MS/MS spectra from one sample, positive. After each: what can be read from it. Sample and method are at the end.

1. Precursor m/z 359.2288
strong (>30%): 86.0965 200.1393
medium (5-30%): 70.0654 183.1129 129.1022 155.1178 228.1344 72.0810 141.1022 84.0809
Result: Fragment formulas: 200.1393 C9H18N3O2+, 183.1129 C9H15N2O2+, 86.0965 C5H12N+, 70.0654 C4H8N+. [M+H]+ of C16H30N4O5; a weak lead is Asn-Leu-Ile, CCC(C)C(NC(=O)C(CC(C)C)NC(=O)C(N)CC(N)=O)C(=O)O or something close to it. Observed at 152 s.

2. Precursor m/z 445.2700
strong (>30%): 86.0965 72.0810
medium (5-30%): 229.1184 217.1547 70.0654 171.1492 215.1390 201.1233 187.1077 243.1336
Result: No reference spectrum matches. Tentative formulas, best first: C25H37N2O5+ (score 0.35, explains 100%). Low-mass fragments fit 171.1492 C9H19N2O+, 86.0965 C5H12N+, 72.0810 C4H10N+, 70.0654 C4H8N+. Observed at 152 s.

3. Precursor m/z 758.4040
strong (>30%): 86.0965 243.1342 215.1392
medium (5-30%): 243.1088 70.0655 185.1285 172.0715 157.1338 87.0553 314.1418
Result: Fragments: 243.1342 C11H19N2O4+, 243.1088 C9H15N4O4+, 215.1392 C10H19N2O3+, 185.1285 C9H17N2O2+, 86.0965 C5H12N+, 70.0655 C4H8N+. Likely formula C32H55N9O12 ([M+H]+, ion C32H56N9O12+). Observed at 153 s.

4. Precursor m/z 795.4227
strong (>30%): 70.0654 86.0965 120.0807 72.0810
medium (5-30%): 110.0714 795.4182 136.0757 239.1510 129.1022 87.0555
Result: Best ion formula, uncertain: C36H59N8O12+. The call may need more than this one scan. Observed at 154 s.

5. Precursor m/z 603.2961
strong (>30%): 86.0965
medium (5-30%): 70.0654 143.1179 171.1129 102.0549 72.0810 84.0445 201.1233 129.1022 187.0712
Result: Fragment formulas: 171.1129 C8H15N2O2+, 143.1179 C7H15N2O+, 102.0549 C4H8NO2+, 86.0965 C5H12N+, 72.0810 C4H10N+, 70.0654 C4H8N+. Best ion formula, uncertain: C25H43N6O11+. Observed at 154 s.

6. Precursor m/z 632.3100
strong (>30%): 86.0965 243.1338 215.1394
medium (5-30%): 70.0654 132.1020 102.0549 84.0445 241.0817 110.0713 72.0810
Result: Fragment formulas: 243.1338 C11H19N2O4+, 215.1394 C10H19N2O3+, 86.0965 C5H12N+. Likely formula C27H45N5O12 ([M+H]+, ion C27H46N5O12+). Observed at 154 s.

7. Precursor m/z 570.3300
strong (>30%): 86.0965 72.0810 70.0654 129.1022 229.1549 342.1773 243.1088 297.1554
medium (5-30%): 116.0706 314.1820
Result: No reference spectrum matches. No confident formula. Low-mass fragments fit 116.0706 C5H10NO2+, 86.0965 C5H12N+, 72.0810 C4H10N+, 70.0654 C4H8N+. Observed at 155 s.

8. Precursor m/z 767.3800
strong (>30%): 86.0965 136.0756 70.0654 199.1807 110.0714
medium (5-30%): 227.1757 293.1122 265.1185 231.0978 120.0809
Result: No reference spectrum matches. No confident formula. Low-mass fragments fit 136.0756 C8H10NO+, 120.0809 C8H10N+, 110.0714 C5H8N3+, 86.0965 C5H12N+, 70.0654 C4H8N+. Observed at 155 s.

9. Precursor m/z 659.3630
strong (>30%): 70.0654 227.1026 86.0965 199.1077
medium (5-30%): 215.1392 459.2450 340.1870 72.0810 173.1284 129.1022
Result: Assigned ions: 227.1026 C10H15N2O4+, 86.0965 C5H12N+, 70.0654 C4H8N+. Best ion formula, uncertain: C29H51N6O11+. Observed at 155 s.

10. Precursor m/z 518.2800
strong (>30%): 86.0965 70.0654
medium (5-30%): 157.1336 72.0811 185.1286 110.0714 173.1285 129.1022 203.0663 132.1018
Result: Fragment formulas: 185.1286 C9H17N2O2+, 157.1336 C8H17N2O+, 110.0714 C5H8N3+, 86.0965 C5H12N+, 72.0811 C4H10N+, 70.0654 C4H8N+. Likely formula C22H39N5O9 ([M+H]+, ion C22H40N5O9+). Observed at 155 s.

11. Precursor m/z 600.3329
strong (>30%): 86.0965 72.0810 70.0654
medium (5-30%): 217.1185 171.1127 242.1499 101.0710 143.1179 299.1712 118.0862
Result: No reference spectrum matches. No confident formula. Low-mass fragments fit 143.1179 C7H15N2O+, 118.0862 C5H12NO2+, 101.0710 C4H9N2O+, 86.0965 C5H12N+, 72.0810 C4H10N+, 70.0654 C4H8N+. Observed at 156 s.

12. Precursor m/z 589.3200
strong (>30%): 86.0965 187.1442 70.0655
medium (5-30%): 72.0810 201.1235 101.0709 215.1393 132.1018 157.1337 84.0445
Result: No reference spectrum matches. No confident formula. Low-mass fragments fit 157.1337 C8H17N2O+, 132.1018 C6H14NO2+, 101.0709 C4H9N2O+, 86.0965 C5H12N+, 84.0445 C4H6NO+, 72.0810 C4H10N+, 70.0655 C4H8N+. Observed at 156 s.

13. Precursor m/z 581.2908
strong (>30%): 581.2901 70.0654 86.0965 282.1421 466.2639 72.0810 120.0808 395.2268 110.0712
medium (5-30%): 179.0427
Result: Main product ions: 466.2639 C20H37N5NaO6+, 86.0965 C5H12N+, 72.0810 C4H10N+, 70.0654 C4H8N+. Best ion formula, uncertain: C24H42N6NaO9+. Observed at 157 s.

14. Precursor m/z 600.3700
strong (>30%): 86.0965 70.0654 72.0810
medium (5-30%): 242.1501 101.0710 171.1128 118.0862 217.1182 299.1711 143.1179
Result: Assigned ions: 242.1501 C11H20N3O3+, 86.0965 C5H12N+, 72.0810 C4H10N+, 70.0654 C4H8N+. Likely formula C27H49N7O8 ([M+H]+, ion C27H50N7O8+). Observed at 157 s.

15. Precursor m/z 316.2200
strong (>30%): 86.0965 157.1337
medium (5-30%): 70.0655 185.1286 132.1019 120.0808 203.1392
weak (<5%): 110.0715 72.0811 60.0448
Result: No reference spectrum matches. No confident formula. Low-mass fragments fit 132.1019 C6H14NO2+, 86.0965 C5H12N+, 70.0655 C4H8N+. Observed at 158 s.

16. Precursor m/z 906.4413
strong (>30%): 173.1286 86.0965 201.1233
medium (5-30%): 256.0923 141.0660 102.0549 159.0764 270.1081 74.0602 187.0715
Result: Best ion formula, uncertain: C37H64N9O17+. Observed at 158 s.

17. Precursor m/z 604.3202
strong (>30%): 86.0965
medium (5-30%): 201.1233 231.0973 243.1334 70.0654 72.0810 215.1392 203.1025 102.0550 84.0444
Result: Main product ions: 243.1334 C11H19N2O4+, 231.0973 C9H15N2O5+, 201.1233 C9H17N2O3+, 86.0965 C5H12N+. Likely formula C26H45N5O11 ([M+H]+, ion C26H46N5O11+). Observed at 158 s.

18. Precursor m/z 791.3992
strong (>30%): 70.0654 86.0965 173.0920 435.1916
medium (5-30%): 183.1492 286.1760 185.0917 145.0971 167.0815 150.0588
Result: Main product ions: 86.0965 C5H12N+, 70.0654 C4H8N+. Likely formula C33H58N8O12S ([M+H]+, ion C33H59N8O12S+). Observed at 158 s.

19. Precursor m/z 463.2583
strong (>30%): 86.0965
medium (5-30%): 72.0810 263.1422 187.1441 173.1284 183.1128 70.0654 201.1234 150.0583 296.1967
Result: Peaks explained: 263.1422 C11H23N2O3S+, 86.0965 C5H12N+, 72.0810 C4H10N+. Likely formula C20H38N4O6S ([M+H]+, ion C20H39N4O6S+). Observed at 159 s.

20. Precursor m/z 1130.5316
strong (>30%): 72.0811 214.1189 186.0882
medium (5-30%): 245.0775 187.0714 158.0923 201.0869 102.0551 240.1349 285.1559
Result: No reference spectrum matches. No confident formula. Low-mass fragments fit 158.0923 C6H12N3O2+, 102.0551 C4H8NO2+, 72.0811 C4H10N+. Observed at 159 s.

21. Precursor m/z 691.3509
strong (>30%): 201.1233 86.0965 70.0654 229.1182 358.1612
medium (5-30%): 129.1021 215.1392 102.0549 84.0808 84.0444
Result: Main product ions: 358.1612 C15H24N3O7+, 229.1182 C10H17N2O4+, 215.1392 C10H19N2O3+, 201.1233 C9H17N2O3+, 86.0965 C5H12N+, 70.0654 C4H8N+. Likely formula C29H50N6O13 ([M+H]+, ion C29H51N6O13+). Observed at 159 s.

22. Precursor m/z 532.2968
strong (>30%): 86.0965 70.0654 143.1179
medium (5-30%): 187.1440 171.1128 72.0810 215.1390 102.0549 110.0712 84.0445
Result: Best ion formula, uncertain: C23H42N5O9+. Observed at 159 s.

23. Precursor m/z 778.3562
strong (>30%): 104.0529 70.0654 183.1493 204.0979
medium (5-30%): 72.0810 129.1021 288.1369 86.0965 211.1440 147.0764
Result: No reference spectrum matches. No confident formula. Low-mass fragments fit 147.0764 C5H11N2O3+, 86.0965 C5H12N+, 72.0810 C4H10N+, 70.0654 C4H8N+. Observed at 160 s.

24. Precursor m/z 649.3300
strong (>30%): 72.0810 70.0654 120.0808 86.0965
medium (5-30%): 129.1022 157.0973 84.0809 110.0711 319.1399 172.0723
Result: Fragments: 120.0808 C8H10N+, 86.0965 C5H12N+, 72.0810 C4H10N+, 70.0654 C4H8N+. Likely formula C29H44N8O9 ([M+H]+, ion C29H45N8O9+). Observed at 160 s.

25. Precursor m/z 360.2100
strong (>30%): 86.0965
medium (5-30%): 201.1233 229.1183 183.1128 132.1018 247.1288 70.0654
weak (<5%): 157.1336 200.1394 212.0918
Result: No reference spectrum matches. No confident formula. Low-mass fragments fit 132.1018 C6H14NO2+, 86.0965 C5H12N+, 70.0654 C4H8N+. Observed at 160 s.

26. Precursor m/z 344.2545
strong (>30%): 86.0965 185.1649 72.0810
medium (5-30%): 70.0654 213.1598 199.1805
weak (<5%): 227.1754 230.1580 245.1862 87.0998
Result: Fragments: 213.1598 C11H21N2O2+, 199.1805 C11H23N2O+, 185.1649 C10H21N2O+, 86.0965 C5H12N+, 72.0810 C4H10N+, 70.0654 C4H8N+. [M+H]+ of C17H33N3O4; a weak lead is Val-Leu-Ile, CCC(C)C(NC(=O)C(CC(C)C)NC(=O)C(N)C(C)C)C(=O)O or something close to it. Observed at 160 s.
Chance of each structure for C17H33N3O4 [M+H]+: Val-Ile-Ile, CCC(C)C(NC(=O)C(NC(=O)C(N)C(C)C)C(C)CC)C(=O)O: 0.06 | Val-Ile-Leu, CCC(C)C(NC(=O)C(N)C(C)C)C(=O)NC(CC(C)C)C(=O)O: 0.04 | Val-Leu-Ile, CCC(C)C(NC(=O)C(CC(C)C)NC(=O)C(N)C(C)C)C(=O)O: 0.03 | something else: 0.87

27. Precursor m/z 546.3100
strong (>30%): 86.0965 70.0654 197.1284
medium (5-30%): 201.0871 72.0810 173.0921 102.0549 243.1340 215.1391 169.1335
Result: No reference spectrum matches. No confident formula. Low-mass fragments fit 173.0921 C7H13N2O3+, 169.1335 C9H17N2O+, 102.0549 C4H8NO2+, 86.0965 C5H12N+, 72.0810 C4H10N+, 70.0654 C4H8N+. Observed at 161 s.

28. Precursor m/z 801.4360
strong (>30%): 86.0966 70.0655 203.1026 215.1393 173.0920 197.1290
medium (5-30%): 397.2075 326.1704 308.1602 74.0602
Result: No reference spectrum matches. No confident formula. Low-mass fragments fit 173.0920 C7H13N2O3+, 86.0966 C5H12N+, 74.0602 C3H8NO+, 70.0655 C4H8N+. Observed at 162 s.

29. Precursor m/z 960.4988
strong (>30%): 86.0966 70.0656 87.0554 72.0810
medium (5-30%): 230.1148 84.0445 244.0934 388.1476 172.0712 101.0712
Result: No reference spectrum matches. No confident formula. Low-mass fragments fit 172.0712 C6H10N3O3+, 101.0712 C4H9N2O+, 87.0554 C3H7N2O+, 86.0966 C5H12N+, 84.0445 C4H6NO+, 72.0810 C4H10N+, 70.0656 C4H8N+. Observed at 162 s.

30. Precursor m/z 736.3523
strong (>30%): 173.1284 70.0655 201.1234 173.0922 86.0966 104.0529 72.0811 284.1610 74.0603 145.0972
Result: Fragment formulas: 201.1234 C9H17N2O3+, 173.1284 C8H17N2O2+, 173.0922 C7H13N2O3+, 70.0655 C4H8N+. Best ion formula, uncertain: C30H54N7O12S+. Observed at 162 s.

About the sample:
Organism: Mus musculus
Acquired on: Q Exactive
Preparation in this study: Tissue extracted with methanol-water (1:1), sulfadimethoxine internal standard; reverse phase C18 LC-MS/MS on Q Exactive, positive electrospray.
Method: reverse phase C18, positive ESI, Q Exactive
Material: jejunum
Extract: methanol-water (1:1)
Data set: ABX 3D Mouse Plates 1-16
